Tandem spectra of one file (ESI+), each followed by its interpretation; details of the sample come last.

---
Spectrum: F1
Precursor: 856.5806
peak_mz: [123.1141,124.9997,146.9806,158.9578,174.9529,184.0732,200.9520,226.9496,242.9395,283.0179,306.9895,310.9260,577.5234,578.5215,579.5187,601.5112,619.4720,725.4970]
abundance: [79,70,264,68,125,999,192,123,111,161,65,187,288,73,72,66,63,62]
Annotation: Ion C50H83NO8P+, likely [M+H]+ of C50H82NO8P; structure open. Likely class: Glycerophospholipids. tR 792 s.
Annotated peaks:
m/z 579.5187 C40H67O2+

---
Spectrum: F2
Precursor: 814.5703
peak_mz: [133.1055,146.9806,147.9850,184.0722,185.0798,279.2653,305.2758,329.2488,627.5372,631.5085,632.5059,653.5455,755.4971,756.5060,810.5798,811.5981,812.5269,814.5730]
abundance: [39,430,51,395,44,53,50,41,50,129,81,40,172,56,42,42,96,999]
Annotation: Best ion formula, uncertain: C46H82NNaO7P+. This ion alone may not settle the call. tR 624 s.
Annotated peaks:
m/z 814.5730 C46H82NNaO7P+ precursor
m/z 755.4971 C43H73NaO7P+ (loss of C3H9N)
m/z 329.2488 C22H33O2+
m/z 279.2653 C17H36NaO+

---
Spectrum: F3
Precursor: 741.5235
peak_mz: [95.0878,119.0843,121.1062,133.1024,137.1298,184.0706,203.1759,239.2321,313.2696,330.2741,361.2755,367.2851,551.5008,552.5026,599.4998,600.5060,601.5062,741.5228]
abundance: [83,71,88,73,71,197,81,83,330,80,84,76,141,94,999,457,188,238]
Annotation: No annotation. tR 809 s.

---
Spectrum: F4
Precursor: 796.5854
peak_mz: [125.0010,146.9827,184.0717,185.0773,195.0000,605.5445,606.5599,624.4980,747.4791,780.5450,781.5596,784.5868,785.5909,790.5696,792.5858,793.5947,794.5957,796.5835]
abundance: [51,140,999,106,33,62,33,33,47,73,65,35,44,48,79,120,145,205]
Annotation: Ion formula C45H83NO8P+; adduct and structure open. Likely class: Glycerophospholipids. A better scan would help confirm this. tR 659 s.

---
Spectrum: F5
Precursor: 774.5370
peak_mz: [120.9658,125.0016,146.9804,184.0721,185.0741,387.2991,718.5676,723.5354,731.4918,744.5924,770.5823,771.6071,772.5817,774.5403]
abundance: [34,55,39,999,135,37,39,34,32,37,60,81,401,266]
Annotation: Best ion formula, uncertain: C45H77NO7P+. tR 700 s.

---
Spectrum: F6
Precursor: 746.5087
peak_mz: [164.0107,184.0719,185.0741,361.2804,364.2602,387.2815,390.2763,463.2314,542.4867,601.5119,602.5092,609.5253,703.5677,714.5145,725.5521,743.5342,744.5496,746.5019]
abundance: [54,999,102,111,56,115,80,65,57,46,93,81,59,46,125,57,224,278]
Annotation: Best ion formula, uncertain: C43H73NO7P+. tR 949 s.
Annotated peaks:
m/z 609.5253 C41H69O3+
m/z 364.2602 C18H39NO4P+
m/z 164.0107 C4H7NO4P+

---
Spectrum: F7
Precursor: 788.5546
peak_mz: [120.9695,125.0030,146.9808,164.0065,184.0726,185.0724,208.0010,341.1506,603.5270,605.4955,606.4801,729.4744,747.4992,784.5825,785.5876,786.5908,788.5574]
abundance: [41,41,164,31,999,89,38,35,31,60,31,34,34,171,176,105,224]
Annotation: Best ion formula, uncertain: C44H80NNaO7P+. Likely class: Glycerophospholipids. This ion alone may not settle the call. tR 581 s.
Annotated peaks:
m/z 788.5574 C44H80NNaO7P+ precursor
m/z 120.9695 C2H2O4P+

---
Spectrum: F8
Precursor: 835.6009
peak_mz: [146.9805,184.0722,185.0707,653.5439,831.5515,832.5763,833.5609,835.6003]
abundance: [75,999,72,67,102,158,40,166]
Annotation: Likely the lipid PC 40:6 (C48H84NO8P, [M+H]+). What was isolated is the M+1 isotope of that ion. tR 622 s.

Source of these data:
Source: Homo sapiens
Mass spectrometer: maXis
Sample metadata: extract: ethyl acetate:methanol:water 2:2:1; clinical group: cystic fibrosis; material: lung tissue
Dataset: Cystic Fibrosis Human lung tissue
MassIVE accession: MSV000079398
